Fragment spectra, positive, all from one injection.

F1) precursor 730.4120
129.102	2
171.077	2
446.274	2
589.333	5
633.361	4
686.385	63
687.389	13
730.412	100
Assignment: [M+Na]+ of C34H57N7O9; probably CC(C)C(NC(=O)C(NC(=O)C1CCCN1C(=O)C(N)C(C)O)C(C)C)C(=O)NC(C(=O)N1CCCC1C(=O)N1CCCC1C(=O)O)C(C)C or a near isomer. This ion alone may not settle the call. Retention time: 159 s.

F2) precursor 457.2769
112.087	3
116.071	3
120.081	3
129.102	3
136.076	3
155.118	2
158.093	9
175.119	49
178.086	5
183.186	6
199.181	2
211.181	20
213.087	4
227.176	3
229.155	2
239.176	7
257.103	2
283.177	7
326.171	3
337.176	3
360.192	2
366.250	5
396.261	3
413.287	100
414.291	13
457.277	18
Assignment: Precursor loses CO2 to 413.287. Fragments with one fitting formula: 158.093 C6H12N3O2+. Tentative formulas, best first: C20H37N6O6+ (94% of fragment height). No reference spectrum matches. Retention time: 159 s.

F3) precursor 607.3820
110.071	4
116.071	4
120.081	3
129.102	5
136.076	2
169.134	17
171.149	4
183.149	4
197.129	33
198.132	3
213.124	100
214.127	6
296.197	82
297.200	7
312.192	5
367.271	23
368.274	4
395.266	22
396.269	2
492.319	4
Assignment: [M+H]+ of C30H50N6O7; a weak lead is CC(C)C(NC(=O)C1CCCN1)C(=O)NC(C(=O)NC(C(=O)N1CCCC1C(=O)N1CCCC1C(=O)O)C(C)C)C(C)C or something close to it. Retention time: 160 s.
Possible structures for C30H50N6O7 [M+H]+ (probability): CC(C)C(NC(=O)C1CCCN1)C(=O)NC(C(=O)NC(C(=O)N1CCCC1C(=O)N1CCCC1C(=O)O)C(C)C)C(C)C (0.65) | CC(C)C(N)C(=O)N1CCCC1C(=O)NC(C(=O)NC(C(=O)N1CCCC1C(=O)N1CCCC1C(=O)O)C(C)C)C(C)C (in silico) (0.04) | none of these (0.31)
Assigned peaks: 395.266: C20H35N4O4+ | 312.192: C15H26N3O4+ | 296.197: C15H26N3O3+ | 213.124: C10H17N2O3+ | 197.129: C10H17N2O2+ | 169.134: C9H17N2O+ | 129.102: C6H13N2O+ | 116.071: C5H10NO2+

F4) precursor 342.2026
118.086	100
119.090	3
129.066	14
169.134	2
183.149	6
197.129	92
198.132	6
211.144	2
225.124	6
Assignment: Ion formula probably C16H28N3O5+. Retention time: 160 s.
Assigned peaks: 225.124: C11H17N2O3+ | 197.129: C10H17N2O2+ | 183.149: C10H19N2O+ | 129.066: C5H9N2O2+ | 118.086: C5H12NO2+

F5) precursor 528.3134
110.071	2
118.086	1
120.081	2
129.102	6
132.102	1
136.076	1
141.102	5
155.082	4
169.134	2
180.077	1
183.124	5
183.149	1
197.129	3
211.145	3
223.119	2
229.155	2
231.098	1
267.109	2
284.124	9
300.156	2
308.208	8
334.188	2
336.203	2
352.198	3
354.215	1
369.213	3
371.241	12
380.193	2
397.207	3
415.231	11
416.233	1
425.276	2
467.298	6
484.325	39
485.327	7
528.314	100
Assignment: Precursor loses CO2 to 484.325. Fragments with one fitting formula: 169.134 C9H17N2O+, 155.082 C7H11N2O2+, 141.102 C7H13N2O+, 129.102 C6H13N2O+, 120.081 C8H10N+, 110.071 C5H8N3+. Formula: undetermined. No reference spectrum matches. Retention time: 160 s.

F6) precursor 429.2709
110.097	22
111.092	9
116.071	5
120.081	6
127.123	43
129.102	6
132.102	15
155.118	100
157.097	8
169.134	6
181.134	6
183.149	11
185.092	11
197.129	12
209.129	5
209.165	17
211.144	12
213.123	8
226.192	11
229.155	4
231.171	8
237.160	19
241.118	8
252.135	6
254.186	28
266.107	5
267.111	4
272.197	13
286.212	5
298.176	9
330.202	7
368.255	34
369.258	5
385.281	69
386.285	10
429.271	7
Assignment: Ion formula probably C20H37N4O6+. Retention time: 163 s.
Assigned peaks: 429.271: C20H37N4O6+ (precursor) | 385.281: C19H37N4O4+ loss of CO2 | 368.255: C19H34N3O4+ loss of CH3NO2 | 330.202: C15H28N3O5+ loss of C5H9NO | 298.176: C14H24N3O4+ | 286.212: C14H28N3O3+ | 272.197: C13H26N3O3+ | 254.186: C13H24N3O2+ | 252.135: C12H18N3O3+ | 241.118: C11H17N2O4+ | 237.160: C13H21N2O2+ | 231.171: C11H23N2O3+ | 229.155: C11H21N2O3+ | 226.192: C12H24N3O+ | 213.123: C10H17N2O3+ | 211.144: C11H19N2O2+ | 209.165: C12H21N2O+ | 209.129: C11H17N2O2+ | 197.129: C10H17N2O2+ | 185.092: C8H13N2O3+ | 183.149: C10H19N2O+ | 181.134: C10H17N2O+ | 169.134: C9H17N2O+ | 157.097: C7H13N2O2+ | 155.118: C8H15N2O+ | 132.102: C6H14NO2+ | 129.102: C6H13N2O+ | 127.123: C7H15N2+ | 120.081: C8H10N+ | 116.071: C5H10NO2+ | 111.092: C6H11N2+ | 110.097: C7H12N+

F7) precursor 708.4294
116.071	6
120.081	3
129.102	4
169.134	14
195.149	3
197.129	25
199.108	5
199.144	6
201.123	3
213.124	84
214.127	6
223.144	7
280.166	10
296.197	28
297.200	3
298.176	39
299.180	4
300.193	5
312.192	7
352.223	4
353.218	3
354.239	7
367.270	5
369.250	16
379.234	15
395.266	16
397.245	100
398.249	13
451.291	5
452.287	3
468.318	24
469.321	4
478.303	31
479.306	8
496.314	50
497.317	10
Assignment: [M+H]+ of C34H57N7O9; probably CC(C)C(NC(=O)C(NC(=O)C1CCCN1C(=O)C(N)C(C)O)C(C)C)C(=O)NC(C(=O)N1CCCC1C(=O)N1CCCC1C(=O)O)C(C)C or a near isomer. Retention time: 164 s.
Possible structures for C34H57N7O9 [M+H]+ (probability): CC(C)C(NC(=O)C(NC(=O)C1CCCN1C(=O)C(N)C(C)O)C(C)C)C(=O)NC(C(=O)N1CCCC1C(=O)N1CCCC1C(=O)O)C(C)C (0.80) | none of these (0.20)
Assigned peaks: 496.314: C24H42N5O6+ | 312.192: C15H26N3O4+ | 298.176: C14H24N3O4+ | 296.197: C15H26N3O3+ | 280.166: C14H22N3O3+ | 223.144: C12H19N2O2+ | 213.124: C10H17N2O3+ | 199.144: C10H19N2O2+ | 199.108: C9H15N2O3+ | 197.129: C10H17N2O2+ | 169.134: C9H17N2O+ | 116.071: C5H10NO2+

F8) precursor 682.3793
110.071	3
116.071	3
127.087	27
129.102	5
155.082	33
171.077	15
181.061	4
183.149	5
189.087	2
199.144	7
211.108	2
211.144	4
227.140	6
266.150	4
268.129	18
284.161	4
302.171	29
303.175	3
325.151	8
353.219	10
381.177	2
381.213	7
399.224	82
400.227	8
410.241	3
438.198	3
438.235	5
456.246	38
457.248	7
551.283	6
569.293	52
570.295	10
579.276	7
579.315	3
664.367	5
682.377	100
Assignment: Fragments with one fitting formula: 171.077 C7H11N2O3+, 155.082 C7H11N2O2+, 129.102 C6H13N2O+, 127.087 C6H11N2O+. Formula: undetermined. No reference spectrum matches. Retention time: 164 s.

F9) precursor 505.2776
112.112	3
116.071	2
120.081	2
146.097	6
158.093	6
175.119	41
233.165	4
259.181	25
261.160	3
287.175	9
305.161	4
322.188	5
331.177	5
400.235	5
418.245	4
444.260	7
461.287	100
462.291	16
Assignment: Ion C24H37N6O6+, likely [M+H]+ of C24H36N6O6; structure open. Retention time: 164 s.
Assigned peaks: 461.287: C23H37N6O4+ loss of CO2 | 444.260: C23H34N5O4+ loss of CH3NO2 | 418.245: C21H32N5O4+ loss of C3H5NO2 | 400.235: C21H30N5O3+ | 331.177: C17H23N4O3+ | 322.188: C15H24N5O3+ | 287.175: C17H23N2O2+ | 259.181: C16H23N2O+ | 175.119: C6H15N4O2+ | 158.093: C6H12N3O2+ | 146.097: C10H12N+

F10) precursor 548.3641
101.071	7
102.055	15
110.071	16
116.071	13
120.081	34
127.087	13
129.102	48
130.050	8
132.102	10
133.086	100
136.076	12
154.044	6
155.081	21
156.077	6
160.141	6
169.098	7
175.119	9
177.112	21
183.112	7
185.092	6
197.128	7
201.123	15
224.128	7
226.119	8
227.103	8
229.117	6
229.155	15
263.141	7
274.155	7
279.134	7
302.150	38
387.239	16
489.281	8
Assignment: Fragments with one fitting formula: 169.098 C8H13N2O2+, 155.081 C7H11N2O2+, 136.076 C8H10NO+, 133.086 C6H13O3+, 132.102 C6H14NO2+, 130.050 C5H8NO3+, 129.102 C6H13N2O+, 127.087 C6H11N2O+, 120.081 C8H10N+, 116.071 C5H10NO2+, 110.071 C5H8N3+, 102.055 C4H8NO2+, 101.071 C4H9N2O+. Possible markers: 133.086 (polyethylene glycol unit), 120.081 (phenylalanine immonium), 110.071 (histidine immonium). Formula: undetermined. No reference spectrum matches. Retention time: 165 s.

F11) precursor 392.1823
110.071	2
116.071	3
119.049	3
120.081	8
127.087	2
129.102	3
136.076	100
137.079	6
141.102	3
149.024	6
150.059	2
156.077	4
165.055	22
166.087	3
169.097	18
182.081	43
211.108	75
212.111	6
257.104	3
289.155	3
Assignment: Ion C19H26N3O6+, likely [M+H]+ of C19H25N3O6; structure open. Retention time: 166 s.
Assigned peaks: 211.108: C10H15N2O3+ | 182.081: C9H12NO3+ | 169.097: C8H13N2O2+ | 165.055: C9H9O3+ | 149.024: C8H5O3+ | 136.076: C8H10NO+ | 120.081: C8H10N+

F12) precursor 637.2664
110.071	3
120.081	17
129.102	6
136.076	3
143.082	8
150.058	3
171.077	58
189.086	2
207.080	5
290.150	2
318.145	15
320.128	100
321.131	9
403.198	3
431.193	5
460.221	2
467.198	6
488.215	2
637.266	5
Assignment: Fragments with one fitting formula: 171.077 C7H11N2O3+, 143.082 C6H11N2O2+, 129.102 C6H13N2O+, 120.081 C8H10N+. Possible markers: 120.081 (phenylalanine immonium). Tentative formulas, best first: C36H37N4O7+ (94% of fragment height). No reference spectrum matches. Retention time: 167 s.

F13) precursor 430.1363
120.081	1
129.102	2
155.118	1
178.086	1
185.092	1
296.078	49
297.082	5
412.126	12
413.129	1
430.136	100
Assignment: [M+H]+ of C19H19N5O7; best candidate, uncertain: O=c1[nH]c(=O)c2nc(-c3c[nH]c4ccccc34)c(=O)n(CC(O)C(O)C(O)CO)c2[nH]1. Retention time: 167 s.
Possible structures for C19H19N5O7 [M+H]+ (probability): O=c1[nH]c(=O)c2nc(-c3c[nH]c4ccccc34)c(=O)n(CC(O)C(O)C(O)CO)c2[nH]1 (0.62) | none of these (0.38)
Assigned peaks: 430.136: C19H20N5O7+ (precursor) | 412.126: C19H18N5O6+ loss of H2O | 296.078: C14H10N5O3+

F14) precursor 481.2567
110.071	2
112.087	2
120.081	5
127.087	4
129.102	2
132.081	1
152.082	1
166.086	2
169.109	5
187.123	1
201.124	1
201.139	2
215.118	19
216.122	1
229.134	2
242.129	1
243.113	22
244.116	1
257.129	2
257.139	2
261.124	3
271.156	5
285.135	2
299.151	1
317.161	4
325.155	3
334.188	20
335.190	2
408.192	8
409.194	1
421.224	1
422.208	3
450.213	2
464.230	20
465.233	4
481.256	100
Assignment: Ion formula probably C25H33N6O4+. Retention time: 168 s.
Assigned peaks: 481.256: C25H33N6O4+ (precursor) | 464.230: C25H30N5O4+ loss of NH3 | 450.213: C24H28N5O4+ loss of CH5N | 422.208: C24H28N3O4+ loss of CH5N3 | 421.224: C24H29N4O3+ loss of CH4N2O | 408.192: C23H26N3O4+ loss of C2H7N3 | 334.188: C16H24N5O3+ | 325.155: C19H21N2O3+ | 317.161: C16H21N4O3+ | 299.151: C16H19N4O2+ | 285.135: C15H17N4O2+ | 271.156: C15H19N4O+ | 261.124: C14H17N2O3+ | 257.129: C15H17N2O2+ | 243.113: C14H15N2O2+ | 242.129: C14H16N3O+ | 229.134: C14H17N2O+ | 215.118: C13H15N2O+ | 201.139: C13H17N2+ | 201.124: C9H17N2O3+ | 187.123: C12H15N2+ | 169.109: C7H13N4O+ | 166.086: C9H12NO2+ | 152.082: C7H10N3O+ | 132.081: C9H10N+ | 129.102: C6H13N2O+ | 127.087: C6H11N2O+ | 120.081: C8H10N+ | 112.087: C5H10N3+ | 110.071: C5H8N3+

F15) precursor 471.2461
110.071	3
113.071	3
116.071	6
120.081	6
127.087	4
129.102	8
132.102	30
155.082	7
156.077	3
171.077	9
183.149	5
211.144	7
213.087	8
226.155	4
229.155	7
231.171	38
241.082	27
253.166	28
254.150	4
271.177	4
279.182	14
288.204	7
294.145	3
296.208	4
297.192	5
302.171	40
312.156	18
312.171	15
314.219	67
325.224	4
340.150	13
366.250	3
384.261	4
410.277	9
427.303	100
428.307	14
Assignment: Ion formula probably C21H35N4O8+. This scan alone may not settle the call. Retention time: 169 s.
Assigned peaks: 340.150: C15H22N3O6+ | 312.171: C18H22N3O2+ | 312.156: C14H22N3O5+ | 302.171: C13H24N3O5+ | 297.192: C14H25N4O3+ | 296.208: C13H30NO6+ | 279.182: C14H23N4O2+ | 254.150: C12H20N3O3+ | 253.166: C12H21N4O2+ | 241.082: C10H13N2O5+ | 231.171: C11H23N2O3+ | 229.155: C11H21N2O3+ | 213.087: C9H13N2O4+ | 211.144: C11H19N2O2+ | 183.149: C10H19N2O+ | 171.077: C7H11N2O3+ | 155.082: C7H11N2O2+ | 132.102: C6H14NO2+ | 129.102: C6H13N2O+ | 127.087: C6H11N2O+ | 120.081: C8H10N+ | 116.071: C5H10NO2+

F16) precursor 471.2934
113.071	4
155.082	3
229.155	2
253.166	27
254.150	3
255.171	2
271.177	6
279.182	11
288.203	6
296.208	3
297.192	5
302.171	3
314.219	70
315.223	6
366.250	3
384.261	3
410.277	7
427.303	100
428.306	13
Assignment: Precursor loses CO2 to 427.303. Formula: undetermined. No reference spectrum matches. Retention time: 170 s.

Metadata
Species: Pseudomonas sp. GV077
MS platform: Q Exactive
Study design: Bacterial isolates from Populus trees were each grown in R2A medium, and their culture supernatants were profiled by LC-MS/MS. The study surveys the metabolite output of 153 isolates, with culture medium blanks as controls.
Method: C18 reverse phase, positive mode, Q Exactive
Medium: R2A
Strain: Pseudomonas sp. GV077
Extract: methanol-water (1:1)
Material: culture supernatant
Title: Populus trees 153 microbial isolates
